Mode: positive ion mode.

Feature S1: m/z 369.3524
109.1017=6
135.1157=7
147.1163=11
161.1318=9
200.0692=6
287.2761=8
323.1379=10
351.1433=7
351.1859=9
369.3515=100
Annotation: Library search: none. Formula: undetermined. Fragments with one fitting formula: 161.1318 C12H17+, 147.1163 C11H15+, 109.1017 C8H13+. Eluted at 0.3 min.

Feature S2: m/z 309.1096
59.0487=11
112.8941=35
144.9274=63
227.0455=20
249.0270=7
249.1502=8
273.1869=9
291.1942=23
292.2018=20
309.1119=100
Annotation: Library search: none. Formula: undetermined. Fragments with one fitting formula: 59.0487 C3H7O+. Eluted at 0.5 min.

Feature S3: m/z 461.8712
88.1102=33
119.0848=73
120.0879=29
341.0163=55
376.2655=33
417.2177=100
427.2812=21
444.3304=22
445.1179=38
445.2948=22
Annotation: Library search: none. Formula: undetermined. Fragments with one fitting formula: 119.0848 C9H11+. Eluted at 0.6 min.

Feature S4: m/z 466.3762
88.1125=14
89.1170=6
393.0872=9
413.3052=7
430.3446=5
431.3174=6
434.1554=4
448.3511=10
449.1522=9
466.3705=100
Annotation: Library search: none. Formula: undetermined. Fragments with one fitting formula: 88.1125 C5H14N+. Eluted at 0.7 min.

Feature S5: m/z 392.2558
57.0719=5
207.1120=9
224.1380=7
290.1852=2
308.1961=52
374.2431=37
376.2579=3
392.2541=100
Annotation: Likely formula C21H33N3O4 ([M+H]+, ion C21H34N3O4+). Eluted at 0.8 min.
Fragment ions: 207.1120 C11H15N2O2+ | 224.1380 C11H18N3O2+ | 290.1852 C16H24N3O2+ | 308.1961 C16H26N3O3+ | 374.2431 C21H32N3O3+ | 392.2541 C21H34N3O4+ (precursor)
Chance of each structure for C21H33N3O4 [M+H]+: CC(C)(C)C(=O)Nc1cc(NC(=O)C(C)(C)C)c(O)c(NC(=O)C(C)(C)C)c1 (in silico) (19%) | other (81%)

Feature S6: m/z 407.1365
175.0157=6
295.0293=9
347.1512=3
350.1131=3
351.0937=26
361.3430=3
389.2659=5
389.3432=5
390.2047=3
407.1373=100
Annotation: Best ion formula, uncertain: C21H24KN2O4+. Another ion of the same compound would help confirm this. Eluted at 0.9 min.

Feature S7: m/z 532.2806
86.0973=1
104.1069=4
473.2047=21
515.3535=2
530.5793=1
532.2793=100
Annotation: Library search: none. Formula: undetermined. Losses from the precursor: C3H9N to 473.2047. Fragments with one fitting formula: 104.1069 C5H14NO+. Possible markers: 104.1069 (choline). Eluted at 1.1 min.

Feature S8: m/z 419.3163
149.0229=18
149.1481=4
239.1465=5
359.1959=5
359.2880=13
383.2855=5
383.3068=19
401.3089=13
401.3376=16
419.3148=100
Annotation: Best ion formula, uncertain: C26H43O4+. Eluted at 1.2 min.

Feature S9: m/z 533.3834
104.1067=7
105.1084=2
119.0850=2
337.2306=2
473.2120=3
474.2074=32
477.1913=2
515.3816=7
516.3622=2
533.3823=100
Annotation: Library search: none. Formula: undetermined. Fragments with one fitting formula: 119.0850 C9H11+, 104.1067 C5H14NO+. Possible markers: 104.1067 (choline). Eluted at 1.2 min.

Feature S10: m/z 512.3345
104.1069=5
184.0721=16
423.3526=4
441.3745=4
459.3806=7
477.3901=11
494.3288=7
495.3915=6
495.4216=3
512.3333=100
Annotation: Best ion formula, uncertain: C24H51NO8P+. Eluted at 1.2 min.

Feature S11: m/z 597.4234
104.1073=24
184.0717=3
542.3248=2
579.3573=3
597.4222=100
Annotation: Tentatively the lipid PC 21:0 (C29H58NO8P, [M+NH4]+). Eluted at 1.3 min.
Fragment ions: 104.1073 C5H14NO+ | 184.0717 C5H15NO4P+ | 597.4222 C29H62N2O8P+ (precursor)

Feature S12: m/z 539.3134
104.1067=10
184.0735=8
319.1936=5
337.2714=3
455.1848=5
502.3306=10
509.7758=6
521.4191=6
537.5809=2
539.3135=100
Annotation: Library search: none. Formula: undetermined. Fragments with one fitting formula: 104.1067 C5H14NO+. Possible markers: 104.1067 (choline). Eluted at 1.3 min.

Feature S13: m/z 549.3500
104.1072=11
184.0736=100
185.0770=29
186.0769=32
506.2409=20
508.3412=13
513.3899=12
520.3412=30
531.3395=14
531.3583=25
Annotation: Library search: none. Formula candidates: C30H49N2O7+, score 0.10. Losses from the precursor: H2O to 531.3395. Fragments with one fitting formula: 104.1072 C5H14NO+. Eluted at 1.5 min.

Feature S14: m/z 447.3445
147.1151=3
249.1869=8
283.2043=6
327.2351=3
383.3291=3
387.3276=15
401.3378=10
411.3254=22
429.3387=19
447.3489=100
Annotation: Best ion formula, uncertain: C28H47O4+. Eluted at 1.6 min.
Fragment ions: 383.3291 C27H43O+ | 387.3276 C26H43O2+ | 401.3378 C27H45O2+ | 411.3254 C28H43O2+ | 429.3387 C28H45O3+ | 447.3489 C28H47O4+ (precursor)

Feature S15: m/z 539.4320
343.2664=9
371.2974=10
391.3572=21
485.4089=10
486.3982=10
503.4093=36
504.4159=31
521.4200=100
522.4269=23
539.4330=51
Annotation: Best ion formula, uncertain: C32H59O6+. Eluted at 1.6 min.
Fragment ions: 391.3572 C26H47O2+ | 503.4093 C32H55O4+ | 504.4159 C32H56O4+• | 521.4200 C32H57O5+ | 522.4269 C32H58O5+• | 539.4330 C32H59O6+ (precursor)
Chance of each structure for C32H58O6 [M+H]+: 13,20-dioxodotriacontanedioic acid, O=C(O)CCCCCCCCCCCC(=O)CCCCCCC(=O)CCCCCCCCCCCC(=O)O (10%) | other (90%)

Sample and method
Run type: pooled QC
Method: QTOF positive mode
Data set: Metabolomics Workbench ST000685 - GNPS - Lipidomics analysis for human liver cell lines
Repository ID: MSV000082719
